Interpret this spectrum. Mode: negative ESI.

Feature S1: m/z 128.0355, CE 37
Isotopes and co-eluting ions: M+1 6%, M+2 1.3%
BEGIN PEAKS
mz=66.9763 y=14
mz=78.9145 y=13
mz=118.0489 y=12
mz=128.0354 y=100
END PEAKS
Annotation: Best ion formula, uncertain: C5H6NO3-. Eluted at 2137 s.

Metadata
Species: Mus musculus
MS platform: Thermo Q Exactive Plus Orbitrap
Run details: time: 60 min after glutamine; treatment: 5 mM glutamine resupply after glutamine-free medium; material: primary hepatocytes; genotype: wild type; chromatography: Other; HILICpak VT50 2D column (150 mm x 2.0 mm, 5 µm particle size, Shodex, Japan)
Study: GLS2KO vs WT mouse hepatocytes
Repository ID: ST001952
